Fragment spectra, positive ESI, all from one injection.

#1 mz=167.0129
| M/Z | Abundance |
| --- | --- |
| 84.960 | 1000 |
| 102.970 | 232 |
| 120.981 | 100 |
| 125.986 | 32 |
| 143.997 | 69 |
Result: Reads as inorganic or metal-containing ion. Retention time: 287 s.

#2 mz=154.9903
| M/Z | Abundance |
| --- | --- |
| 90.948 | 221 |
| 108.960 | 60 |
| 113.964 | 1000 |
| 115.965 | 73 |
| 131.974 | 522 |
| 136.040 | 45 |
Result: Reads as inorganic or metal-containing ion. Retention time: 287 s.

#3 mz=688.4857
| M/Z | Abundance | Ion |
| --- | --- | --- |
| 81.070 | 80 | C6H9+ |
| 95.085 | 87 | C7H11+ |
| 103.075 | 131 | C5H11O2+ |
| 109.102 | 35 |  |
| 115.075 | 66 | C6H11O2+ |
| 117.091 | 76 | C6H13O2+ |
| 131.070 | 1000 | C6H11O3+ |
| 132.075 | 67 |  |
| 175.135 | 33 |  |
| 189.112 | 52 | C9H17O4+ |
| 447.348 | 52 |  |
| 575.504 | 154 |  |
| 576.520 | 34 |  |
| 577.516 | 54 |  |
Result: Likely formula C33H66O13 ([M+NH4]+, ion C33H70NO13+). A better scan would help confirm this. Retention time: 288 s.
Candidates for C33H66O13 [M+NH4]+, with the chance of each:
- 0.10 CC(O)COC(C)COC(C)COC(C)COC(C)COC(C)COC(C)COC(C)COC(C)COC(C)COC(C)C(=O)O (in silico)
- 0.05 CC(O)COC(C)COC(C)COC(C)COC(C)COC(C)COC(C)COC(C)COC(C)COC(C)COCCC(=O)O
- 0.85 not listed

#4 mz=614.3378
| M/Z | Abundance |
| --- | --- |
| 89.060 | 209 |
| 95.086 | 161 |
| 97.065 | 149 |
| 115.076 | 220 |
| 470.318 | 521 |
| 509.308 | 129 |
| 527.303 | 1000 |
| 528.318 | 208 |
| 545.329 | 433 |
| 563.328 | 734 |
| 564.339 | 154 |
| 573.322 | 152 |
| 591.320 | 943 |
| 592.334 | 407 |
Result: Small ions: 115.076 C6H11O2+, 97.065 C6H9O+, 95.086 C7H11+, 89.060 C4H9O2+. No confident formula. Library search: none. Retention time: 289 s.

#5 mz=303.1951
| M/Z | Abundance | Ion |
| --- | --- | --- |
| 81.071 | 91 | C6H9+ |
| 90.977 | 101 |  |
| 91.054 | 199 | C7H7+ |
| 95.086 | 199 | C7H11+ |
| 113.061 | 96 |  |
| 119.087 | 96 | C9H11+ |
| 121.101 | 245 | C9H13+ |
| 123.118 | 95 |  |
| 137.098 | 187 |  |
| 139.113 | 104 |  |
| 149.098 | 98 |  |
| 212.238 | 148 |  |
| 257.190 | 322 | C18H25O+ |
| 303.194 | 1000 | precursor |
Result: Best ion formula, uncertain: C19H27O3+. Retention time: 290 s.

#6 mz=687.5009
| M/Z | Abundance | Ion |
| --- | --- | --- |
| 81.070 | 227 | C6H9+ |
| 83.086 | 111 | C6H11+ |
| 89.060 | 119 |  |
| 95.086 | 295 | C7H11+ |
| 103.076 | 149 | C5H11O2+ |
| 109.102 | 196 | C8H13+ |
| 115.076 | 121 | C6H11O2+ |
| 117.092 | 145 |  |
| 131.070 | 1000 | C6H11O3+ |
| 133.088 | 121 |  |
| 437.203 | 108 |  |
| 575.504 | 545 | C37H67O4+ |
| 576.509 | 255 |  |
| 577.515 | 203 |  |
Result: Likely formula C38H71O8P ([M+H]+, ion C38H72O8P+). A better scan would help confirm this. Retention time: 290 s.
Candidates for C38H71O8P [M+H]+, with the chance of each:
- 0.13 CCCCCC=CCC=CCCCCCCCC(=O)OC(COC(=O)CCCCCCCCCCCCCCC)COP(=O)(O)OC
- 0.05 CCCCCC=CCC=CCCCCCCCCCC(=O)OC(COC(=O)CCCCCCCCCCCCC)COP(=O)(O)OC
- 0.05 CCCCCCC=CCC=CCCCCCCCCCC(=O)OC(COC(=O)CCCCCCCCCCCC)COP(=O)(O)OC
- 0.03 CCCCCC=CCC=CCCCCCCCCCCCC(=O)OC(COC(=O)CCCCCCCCCCC)COP(=O)(O)OC
- 0.74 not listed

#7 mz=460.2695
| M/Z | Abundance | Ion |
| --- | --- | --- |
| 107.086 | 59 | C8H11+ |
| 119.086 | 1000 | C9H11+ |
| 120.089 | 106 |  |
| 135.080 | 231 | C9H11O+ |
| 415.212 | 48 | C24H31O6+ |
Result: Best ion formula, uncertain: C26H38NO6+. A better scan would help confirm this. Retention time: 291 s.

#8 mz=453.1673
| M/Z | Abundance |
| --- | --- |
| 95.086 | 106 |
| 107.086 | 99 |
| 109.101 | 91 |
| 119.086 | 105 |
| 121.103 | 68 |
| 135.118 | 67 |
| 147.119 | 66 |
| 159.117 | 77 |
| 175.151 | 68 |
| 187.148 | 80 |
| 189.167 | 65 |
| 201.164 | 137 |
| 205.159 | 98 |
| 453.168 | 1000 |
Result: Small ions: 159.117 C12H15+, 119.086 C9H11+, 109.101 C8H13+, 107.086 C8H11+, 95.086 C7H11+. No confident formula. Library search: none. Retention time: 291 s.

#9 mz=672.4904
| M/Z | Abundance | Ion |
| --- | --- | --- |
| 81.071 | 84 | C6H9+ |
| 89.060 | 51 | C4H9O2+ |
| 95.087 | 84 | C7H11+ |
| 97.065 | 166 | C6H9O+ |
| 99.081 | 62 | C6H11O+ |
| 109.102 | 58 | C8H13+ |
| 115.075 | 988 | C6H11O2+ |
| 116.080 | 61 |  |
| 117.091 | 1000 | C6H13O2+ |
| 118.096 | 64 |  |
| 175.133 | 414 | C9H19O3+ |
| 233.175 | 122 | C12H25O4+ |
| 447.347 | 157 |  |
| 575.504 | 166 |  |
Result: Likely formula C33H66O12 ([M+NH4]+, ion C33H70NO12+). Retention time: 292 s.
Candidates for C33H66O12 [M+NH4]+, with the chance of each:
- 0.13 CC(O)COC(C)COC(C)COC(C)COC(C)COC(C)COC(C)COC(C)COC(C)COC(C)COCC1CO1 (in silico)
- 0.87 not listed

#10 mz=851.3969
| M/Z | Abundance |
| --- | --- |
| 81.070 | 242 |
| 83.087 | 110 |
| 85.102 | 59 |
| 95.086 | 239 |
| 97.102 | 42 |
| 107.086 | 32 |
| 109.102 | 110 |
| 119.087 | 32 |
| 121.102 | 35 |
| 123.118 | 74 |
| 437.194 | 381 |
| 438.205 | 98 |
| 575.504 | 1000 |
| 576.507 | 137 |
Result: Best ion formula, uncertain: C48H60NaO12+. Much of the strong signal is not assigned to this ion. Retention time: 292 s.

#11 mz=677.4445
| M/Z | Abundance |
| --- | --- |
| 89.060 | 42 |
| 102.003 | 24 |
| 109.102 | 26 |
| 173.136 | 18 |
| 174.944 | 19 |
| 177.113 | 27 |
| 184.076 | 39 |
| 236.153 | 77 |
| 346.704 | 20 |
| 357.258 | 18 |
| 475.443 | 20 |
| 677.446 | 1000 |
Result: Small ions: 109.102 C8H13+, 89.060 C4H9O2+. No confident formula. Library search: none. Retention time: 293 s.

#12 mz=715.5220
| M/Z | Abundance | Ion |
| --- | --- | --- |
| 81.070 | 308 | C6H9+ |
| 83.086 | 110 | C6H11+ |
| 85.101 | 76 | C6H13+ |
| 95.086 | 318 | C7H11+ |
| 97.101 | 71 | C7H13+ |
| 109.101 | 164 | C8H13+ |
| 115.075 | 169 | C6H11O2+ |
| 117.091 | 994 | C6H13O2+ |
| 123.117 | 99 | C9H15+ |
| 175.133 | 310 | C9H19O3+ |
| 233.175 | 69 | C12H25O4+ |
| 447.347 | 127 |  |
| 575.504 | 1000 |  |
| 576.507 | 283 |  |
Result: Ion formula C36H75O13+; adduct and structure open. A better scan would help confirm this. Retention time: 295 s.

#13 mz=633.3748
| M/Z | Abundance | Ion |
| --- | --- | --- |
| 81.071 | 47 | C6H9+ |
| 95.087 | 52 | C7H11+ |
| 107.086 | 78 | C8H11+ |
| 119.087 | 58 | C9H11+ |
| 121.103 | 54 |  |
| 133.103 | 51 |  |
| 147.044 | 308 | C9H7O2+ |
| 165.055 | 95 | C9H9O3+ |
| 187.148 | 72 | C14H19+ |
| 405.316 | 112 | C29H41O+ |
| 423.332 | 48 |  |
| 451.320 | 74 | C30H43O3+ |
| 605.379 | 64 |  |
| 633.374 | 1000 | precursor |
Result: Best ion formula, uncertain: C39H53O7+. A better scan would help confirm this. Retention time: 295 s.

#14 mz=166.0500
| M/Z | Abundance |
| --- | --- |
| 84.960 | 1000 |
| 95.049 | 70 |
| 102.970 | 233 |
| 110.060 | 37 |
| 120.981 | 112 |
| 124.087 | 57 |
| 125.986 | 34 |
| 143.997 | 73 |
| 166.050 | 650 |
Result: Reads as calcium adduct ion (CaC2H12N3O3+). Retention time: 295 s.

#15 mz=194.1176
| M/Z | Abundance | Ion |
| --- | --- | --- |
| 95.049 | 268 | C6H7O+ |
| 107.049 | 33 | C7H7O+ |
| 113.964 | 102 |  |
| 121.028 | 30 | C7H5O2+ |
| 123.081 | 41 | C8H11O+ |
| 131.974 | 52 |  |
| 135.044 | 549 | C8H7O2+ |
| 136.047 | 64 |  |
| 149.060 | 91 | C9H9O2+ |
| 150.055 | 116 | C8H8NO2+ |
| 167.070 | 373 |  |
| 168.074 | 17 |  |
| 178.050 | 184 |  |
| 194.118 | 1000 | precursor |
Result: Likely formula C11H15NO2 ([M+H]+, ion C11H16NO2+). Retention time: 295 s.

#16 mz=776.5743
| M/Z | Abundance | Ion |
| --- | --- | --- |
| 89.060 | 32 |  |
| 101.061 | 111 | C5H9O2+ |
| 103.075 | 1000 | C5H11O2+ |
| 104.080 | 32 |  |
| 115.076 | 32 |  |
| 117.091 | 170 | C6H13O2+ |
| 133.087 | 35 |  |
| 161.117 | 322 | C8H17O3+ |
| 175.135 | 41 |  |
| 184.075 | 74 | C12H10NO+ |
| 447.354 | 96 |  |
Result: Likely formula C38H78O14 ([M+NH4]+, ion C38H82NO14+). Retention time: 296 s.
Candidates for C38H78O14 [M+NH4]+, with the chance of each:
- 0.06 CC(O)COC(C)COC(C)COC(C)COC(C)COC(C)COC(C)COC(C)COC(C)COC(C)COC(C)COC(C)COCCO (in silico)
- 0.06 CCOCC(O)COC(C)COC(C)COC(C)COC(C)COC(C)COC(C)COC(C)COC(C)COC(C)COC(C)COC(C)CO
- 0.05 CC(CO)OCC(C)OCC(C)OCC(C)OCC(C)OCC(C)OCC(C)OCC(C)OCC(C)OCC(C)OCC(C)OCC(C)OCCO (in silico)
- 0.83 not listed

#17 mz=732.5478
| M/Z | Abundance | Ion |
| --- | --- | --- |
| 99.080 | 51 | C6H11O+ |
| 101.096 | 52 | C6H13O+ |
| 115.075 | 161 | C6H11O2+ |
| 117.091 | 1000 | C6H13O2+ |
| 118.094 | 73 |  |
| 134.982 | 39 |  |
| 175.133 | 382 | C9H19O3+ |
| 176.136 | 40 |  |
| 184.073 | 36 |  |
| 233.175 | 135 | C12H25O4+ |
| 291.216 | 31 |  |
| 447.347 | 98 |  |
| 448.349 | 34 |  |
Result: [M+NH4]+ of C36H74O13; best candidate, uncertain: PPG (12), CC(O)COC(C)COC(C)COC(C)COC(C)COC(C)COC(C)COC(C)COC(C)COC(C)COC(C)COC(C)CO. Likely class: Organooxygen compounds. Retention time: 297 s.
Candidates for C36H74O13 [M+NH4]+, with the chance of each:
- 0.69 PPG (12), CC(O)COC(C)COC(C)COC(C)COC(C)COC(C)COC(C)COC(C)COC(C)COC(C)COC(C)COC(C)CO
- 0.05 OCCCOCCCOCCCOCCCOCCCOCCCOCCCOCCCOCCCOCCCOCCCOCCCO
- 0.26 not listed

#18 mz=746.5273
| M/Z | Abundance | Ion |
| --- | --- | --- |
| 103.075 | 166 | C5H11O2+ |
| 115.075 | 35 |  |
| 117.091 | 104 | C6H13O2+ |
| 131.070 | 1000 | C6H11O3+ |
| 132.074 | 69 |  |
| 175.133 | 38 |  |
| 189.112 | 54 | C9H17O4+ |
| 447.346 | 44 |  |
| 575.504 | 59 |  |
Result: Likely formula C36H72O14 ([M+NH4]+, ion C36H76NO14+). Retention time: 297 s.
Candidates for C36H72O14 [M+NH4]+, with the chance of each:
- 0.10 CC(O)COC(C)COC(C)COC(C)COC(C)COC(C)COC(C)COC(C)COC(C)COC(C)COC(C)COC(C)C(=O)O (in silico)
- 0.05 CC(O)COC(C)COC(C)COC(C)COC(C)COC(C)COC(C)COC(C)COC(C)COC(C)COC(C)COCCC(=O)O
- 0.85 not listed

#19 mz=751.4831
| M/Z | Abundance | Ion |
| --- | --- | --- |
| 95.086 | 36 | C7H11+ |
| 102.092 | 22 |  |
| 121.103 | 16 |  |
| 233.193 | 26 |  |
| 262.257 | 60 |  |
| 368.357 | 24 |  |
| 679.461 | 542 |  |
| 680.463 | 190 |  |
| 751.483 | 1000 | precursor |
Result: Likely formula C36H72O14 ([M+Na]+, ion C36H72NaO14+). This ion alone may not settle the call. Retention time: 297 s.

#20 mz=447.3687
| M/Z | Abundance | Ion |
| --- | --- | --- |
| 81.070 | 841 | C6H9+ |
| 93.070 | 330 | C7H9+ |
| 95.086 | 784 | C7H11+ |
| 103.039 | 423 | C4H7O3+ |
| 107.086 | 348 | C8H11+ |
| 109.101 | 442 | C8H13+ |
| 121.101 | 460 | C9H13+ |
| 123.118 | 252 |  |
| 133.103 | 249 |  |
| 135.117 | 383 | C10H15+ |
| 375.326 | 1000 | C25H43O2+ |
| 376.330 | 405 |  |
| 393.337 | 843 | C25H45O3+ |
| 394.349 | 264 |  |
Result: Likely formula C25H50O6 ([M+H]+, ion C25H51O6+). Retention time: 298 s.

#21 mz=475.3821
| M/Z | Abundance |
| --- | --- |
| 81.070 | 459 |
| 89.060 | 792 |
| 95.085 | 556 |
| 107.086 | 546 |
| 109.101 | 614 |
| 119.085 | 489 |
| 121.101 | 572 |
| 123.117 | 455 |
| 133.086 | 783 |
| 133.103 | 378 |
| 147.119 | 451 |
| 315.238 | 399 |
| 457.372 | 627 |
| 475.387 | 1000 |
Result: Mass differences fit H2O to 457.372. Small ions: 123.117 C9H15+, 121.101 C9H13+, 119.085 C9H11+, 109.101 C8H13+, 107.086 C8H11+, 95.085 C7H11+, 89.060 C4H9O2+, 81.070 C6H9+. No confident formula. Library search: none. Retention time: 298 s.

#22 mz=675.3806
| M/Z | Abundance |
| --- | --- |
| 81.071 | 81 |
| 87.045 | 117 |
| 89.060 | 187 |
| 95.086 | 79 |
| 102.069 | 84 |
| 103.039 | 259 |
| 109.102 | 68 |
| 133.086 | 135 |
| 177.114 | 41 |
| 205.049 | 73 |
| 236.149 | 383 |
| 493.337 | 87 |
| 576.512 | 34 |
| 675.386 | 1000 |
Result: Small ions: 109.102 C8H13+, 103.039 C4H7O3+, 95.086 C7H11+, 89.060 C4H9O2+, 87.045 C4H7O2+, 81.071 C6H9+. No confident formula. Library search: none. Retention time: 299 s.

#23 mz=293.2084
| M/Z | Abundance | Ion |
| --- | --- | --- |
| 81.071 | 173 | C6H9+ |
| 89.060 | 245 |  |
| 90.977 | 240 |  |
| 93.071 | 124 | C7H9+ |
| 95.086 | 188 | C7H11+ |
| 107.087 | 144 | C8H11+ |
| 109.102 | 196 | C8H13+ |
| 119.087 | 136 |  |
| 121.102 | 123 | C9H13+ |
| 135.118 | 123 | C10H15+ |
| 137.061 | 173 |  |
| 151.098 | 163 |  |
| 275.205 | 203 |  |
| 293.208 | 1000 | precursor |
Result: Best ion formula, uncertain: C16H30NaO3+. May be an in-source fragment. Retention time: 300 s.

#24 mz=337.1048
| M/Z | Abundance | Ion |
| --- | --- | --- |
| 81.071 | 26 | C6H9+ |
| 83.086 | 8 | C6H11+ |
| 89.061 | 19 |  |
| 93.071 | 9 | C7H9+ |
| 95.086 | 24 | C7H11+ |
| 105.071 | 7 | C8H9+ |
| 107.087 | 7 | C8H11+ |
| 109.102 | 16 | C8H13+ |
| 121.102 | 17 | C9H13+ |
| 123.118 | 17 |  |
| 133.103 | 7 |  |
| 135.118 | 9 | C10H15+ |
| 299.063 | 7 |  |
| 337.104 | 1000 | precursor |
Result: Likely formula C18H18O5 ([M+Na]+, ion C18H18NaO5+). Retention time: 300 s.

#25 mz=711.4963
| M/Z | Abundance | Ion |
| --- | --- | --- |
| 81.070 | 541 | C6H9+ |
| 89.060 | 229 |  |
| 93.070 | 191 | C7H9+ |
| 95.086 | 506 | C7H11+ |
| 109.101 | 252 | C8H13+ |
| 121.101 | 136 | C9H13+ |
| 123.117 | 144 | C9H15+ |
| 133.086 | 195 |  |
| 134.982 | 378 |  |
| 169.026 | 154 | C4H10O5P+ |
| 337.273 | 139 | C21H37O3+ |
| 599.503 | 1000 | C39H67O4+ |
| 600.506 | 485 |  |
| 601.512 | 149 |  |
Result: Likely CCCCCC=CCC=CCCCCCCCC(=O)OCC(COP(=O)(O)OC)OC(=O)CCCCCCCC=CCC=CCCCCC or a close isomer (C40H71O8P, [M+H]+). Retention time: 303 s.
Candidates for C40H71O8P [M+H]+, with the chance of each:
- 0.22 CCCCCC=CCC=CCCCCCCCC(=O)OCC(COP(=O)(O)OC)OC(=O)CCCCCCCC=CCC=CCCCCC
- 0.78 not listed

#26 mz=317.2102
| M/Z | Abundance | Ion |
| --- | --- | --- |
| 81.070 | 75 | C6H9+ |
| 95.086 | 85 | C7H11+ |
| 107.086 | 54 | C8H11+ |
| 109.101 | 88 | C8H13+ |
| 123.118 | 54 |  |
| 147.044 | 198 | C9H7O2+ |
| 149.096 | 302 | C10H13O+ |
| 165.055 | 356 | C9H9O3+ |
| 203.107 | 78 | C13H15O2+ |
| 221.117 | 289 | C13H17O3+ |
| 271.205 | 126 | C19H27O+ |
| 277.184 | 55 |  |
| 299.204 | 56 |  |
| 317.210 | 1000 | precursor |
Result: Best ion formula, uncertain: C20H29O3+. Retention time: 303 s.

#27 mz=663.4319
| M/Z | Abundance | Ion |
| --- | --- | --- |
| 81.071 | 38 | C6H9+ |
| 87.045 | 11 | C4H7O2+ |
| 95.087 | 30 | C7H11+ |
| 107.086 | 11 | C8H11+ |
| 109.102 | 33 | C8H13+ |
| 119.087 | 15 | C9H11+ |
| 121.102 | 12 | C9H13+ |
| 135.118 | 14 | C10H15+ |
| 147.118 | 14 | C11H15+ |
| 159.118 | 12 |  |
| 187.149 | 11 | C14H19+ |
| 279.235 | 15 |  |
| 603.416 | 13 |  |
| 663.430 | 1000 | precursor |
Result: Best ion formula, uncertain: C34H63O12+. Retention time: 303 s.
Candidates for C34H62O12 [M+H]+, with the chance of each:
- 0.21 CCCCCCCCC=CCCCCCCCCCCCC(=O)OCC1(OC2OC(CO)C(O)C(O)C2O)OC(CO)C(O)C1O
- 0.79 not listed

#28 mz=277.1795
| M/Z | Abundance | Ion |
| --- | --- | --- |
| 147.044 | 681 | C9H7O2+ |
| 148.047 | 76 |  |
| 165.055 | 1000 | C9H9O3+ |
| 166.058 | 111 |  |
| 203.107 | 186 | C13H15O2+ |
| 204.110 | 34 |  |
| 221.117 | 447 | C13H17O3+ |
| 222.121 | 79 |  |
| 259.169 | 43 | C17H23O2+ |
Result: [M+H]+ of C17H24O3; best candidate, uncertain: 3,5-Di-tert-butyl-4-hydroxycinnamic acid, (E)-, CC(C)(C)c1cc(C=CC(=O)O)cc(C(C)(C)C)c1O. Likely class: Cinnamic acids and derivatives. Retention time: 304 s.
Candidates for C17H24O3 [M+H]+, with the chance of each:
- 0.70 3,5-Di-tert-butyl-4-hydroxycinnamic acid, (E)-, CC(C)(C)c1cc(C=CC(=O)O)cc(C(C)(C)C)c1O
- 0.04 6,8-ditert-butyl-2-hydroxy-2,3-dihydrochromen-4-one, CC(C)(C)c1cc2c(c(C(C)(C)C)c1)OC(O)CC2=O
- 0.26 not listed

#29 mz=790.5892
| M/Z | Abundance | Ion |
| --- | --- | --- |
| 99.080 | 58 | C6H11O+ |
| 101.096 | 55 | C6H13O+ |
| 115.075 | 154 | C6H11O2+ |
| 117.091 | 1000 | C6H13O2+ |
| 118.094 | 69 |  |
| 175.133 | 374 | C9H19O3+ |
| 176.136 | 39 |  |
| 233.175 | 147 | C12H25O4+ |
| 291.215 | 31 |  |
| 447.346 | 76 |  |
Result: [M+NH4]+ of C39H80O14, probably CC(O)COC(C)COC(C)COC(C)COC(C)COC(C)COC(C)COC(C)COC(C)COC(C)COC(C)COC(C)COC(C)CO. Likely class: Organooxygen compounds. Retention time: 304 s.
Candidates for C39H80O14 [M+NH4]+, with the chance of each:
- 0.76 CC(O)COC(C)COC(C)COC(C)COC(C)COC(C)COC(C)COC(C)COC(C)COC(C)COC(C)COC(C)COC(C)CO
- 0.24 not listed

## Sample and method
Organism or sample type: Zea mays with Bacillus subtilis
Instrument: Q-Exactive
Preparation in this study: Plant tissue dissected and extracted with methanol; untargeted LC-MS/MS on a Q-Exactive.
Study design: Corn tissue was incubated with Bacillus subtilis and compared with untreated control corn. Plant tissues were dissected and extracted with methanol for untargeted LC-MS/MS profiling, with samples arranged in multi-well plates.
Extract: methanol
Material: corn plant tissue
Treatment: Bacillus subtilis inoculation
Title: Corn-Bacillus Interaction V
MassIVE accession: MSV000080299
